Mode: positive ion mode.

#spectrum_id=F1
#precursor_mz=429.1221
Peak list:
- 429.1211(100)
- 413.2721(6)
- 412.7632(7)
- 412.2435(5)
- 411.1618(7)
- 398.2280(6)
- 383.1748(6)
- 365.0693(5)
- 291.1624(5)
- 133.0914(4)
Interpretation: Best ion formula, uncertain: C22H21O9+. This scan alone may not settle the call. Elutes at 13.9 min.

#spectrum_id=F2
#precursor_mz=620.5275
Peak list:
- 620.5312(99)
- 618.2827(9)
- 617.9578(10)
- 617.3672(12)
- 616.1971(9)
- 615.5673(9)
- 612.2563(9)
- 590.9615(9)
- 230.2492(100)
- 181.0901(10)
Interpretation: Formula candidates: C38H70NO5+ 0.19. Elutes at 14.0 min.

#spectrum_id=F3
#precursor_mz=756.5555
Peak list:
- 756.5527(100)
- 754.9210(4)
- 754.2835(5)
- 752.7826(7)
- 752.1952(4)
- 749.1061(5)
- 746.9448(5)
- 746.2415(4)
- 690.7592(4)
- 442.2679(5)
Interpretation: Best ion formula, uncertain: C40H80NNaO8P+. Elutes at 14.1 min.

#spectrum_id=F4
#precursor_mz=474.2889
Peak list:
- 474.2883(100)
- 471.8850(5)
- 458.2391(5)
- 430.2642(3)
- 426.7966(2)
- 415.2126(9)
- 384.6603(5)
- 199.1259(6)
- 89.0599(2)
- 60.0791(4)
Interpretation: No confident match or formula. Elutes at 14.4 min.

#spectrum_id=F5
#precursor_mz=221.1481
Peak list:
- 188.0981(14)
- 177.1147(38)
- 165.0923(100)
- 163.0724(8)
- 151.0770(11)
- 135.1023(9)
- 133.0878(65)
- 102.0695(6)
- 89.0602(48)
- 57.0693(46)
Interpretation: Unassigned. Elutes at 14.8 min.

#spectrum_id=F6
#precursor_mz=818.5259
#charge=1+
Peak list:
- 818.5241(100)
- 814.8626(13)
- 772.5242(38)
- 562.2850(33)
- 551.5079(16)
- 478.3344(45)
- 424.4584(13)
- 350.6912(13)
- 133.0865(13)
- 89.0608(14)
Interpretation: Unassigned. Elutes at 15.2 min.

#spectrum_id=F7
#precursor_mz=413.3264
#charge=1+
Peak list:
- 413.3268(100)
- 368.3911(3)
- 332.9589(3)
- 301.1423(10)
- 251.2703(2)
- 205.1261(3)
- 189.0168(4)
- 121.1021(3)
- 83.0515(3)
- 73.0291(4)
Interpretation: Best ion formula, uncertain: C22H46NaO5+. This ion alone may not settle the call. Elutes at 15.2 min.

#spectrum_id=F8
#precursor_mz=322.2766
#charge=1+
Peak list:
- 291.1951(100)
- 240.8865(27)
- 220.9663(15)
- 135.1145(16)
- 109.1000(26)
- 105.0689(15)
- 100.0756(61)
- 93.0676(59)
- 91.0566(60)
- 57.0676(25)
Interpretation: The ion is C20H36NO2+. Much of the strong signal is not assigned to this ion. Elutes at 15.8 min.

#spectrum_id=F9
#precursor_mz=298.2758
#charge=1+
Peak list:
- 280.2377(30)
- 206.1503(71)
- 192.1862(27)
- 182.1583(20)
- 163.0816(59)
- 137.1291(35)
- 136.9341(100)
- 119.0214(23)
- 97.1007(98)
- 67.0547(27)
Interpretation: The ion is C18H36NO2+. Elutes at 16.2 min.

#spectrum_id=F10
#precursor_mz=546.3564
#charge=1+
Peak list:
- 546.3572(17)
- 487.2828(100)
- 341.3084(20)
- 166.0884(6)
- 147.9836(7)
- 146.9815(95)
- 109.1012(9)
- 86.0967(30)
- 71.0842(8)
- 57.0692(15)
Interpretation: Losses from the precursor: C3H9N to 487.2828. Elutes at 16.2 min.

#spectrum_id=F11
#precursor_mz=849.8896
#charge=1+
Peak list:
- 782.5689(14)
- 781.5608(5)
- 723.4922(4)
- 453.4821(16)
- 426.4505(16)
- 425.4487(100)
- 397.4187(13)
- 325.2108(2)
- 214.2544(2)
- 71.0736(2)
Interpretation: Best ion formula, uncertain: C54H113N4O2+. This ion alone may not settle the call. Estimated probability 0.56. Elutes at 16.2 min.
Annotated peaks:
- 397.4187 C25H53N2O+
- 425.4487 C27H57N2O+
- 453.4821 C29H61N2O+

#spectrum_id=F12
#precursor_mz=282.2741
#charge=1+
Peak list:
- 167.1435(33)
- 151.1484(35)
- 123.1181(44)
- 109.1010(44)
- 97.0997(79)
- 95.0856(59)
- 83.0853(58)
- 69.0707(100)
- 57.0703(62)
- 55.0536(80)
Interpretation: No confident match or formula. Elutes at 16.2 min.

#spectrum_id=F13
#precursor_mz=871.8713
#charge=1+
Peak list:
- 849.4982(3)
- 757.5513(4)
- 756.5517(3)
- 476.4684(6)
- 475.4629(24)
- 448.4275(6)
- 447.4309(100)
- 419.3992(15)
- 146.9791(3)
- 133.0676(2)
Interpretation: Best ion formula, uncertain: C54H112N4NaO2+. This ion alone may not settle the call. Estimated probability 0.51. Elutes at 16.2 min.
Annotated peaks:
- 419.3992 C25H52N2NaO+
- 447.4309 C27H56N2NaO+

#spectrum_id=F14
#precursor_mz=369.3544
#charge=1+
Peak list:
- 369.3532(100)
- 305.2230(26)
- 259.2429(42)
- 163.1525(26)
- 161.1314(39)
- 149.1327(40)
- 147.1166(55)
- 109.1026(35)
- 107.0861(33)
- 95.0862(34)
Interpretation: Tentatively Cholesterol, CC(C)CCCC(C)C1CCC2C3CC=C4CC(O)CCC4(C)C3CCC12C or a related isomer (C27H46O, [M+H-H2O]+). Elutes at 16.3 min.

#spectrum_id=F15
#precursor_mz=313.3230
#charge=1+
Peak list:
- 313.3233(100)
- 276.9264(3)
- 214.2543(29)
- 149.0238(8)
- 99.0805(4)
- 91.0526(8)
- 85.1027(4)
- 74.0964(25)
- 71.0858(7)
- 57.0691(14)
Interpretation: No annotation. Elutes at 16.3 min.

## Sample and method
Sample origin: Mus musculus
Mass spectrometer: 6545 Q-TOF LC/MS
This injection: material: bronchoalveolar lavage fluid; health: ARDS (acute respiratory distress syndrome); latitude and longitude as deposited: 40.00 N, 83.02 W; extract: chloroform-methanol-water (1:3:1); treatment: IL-10 engineered extracellular vesicles
Title: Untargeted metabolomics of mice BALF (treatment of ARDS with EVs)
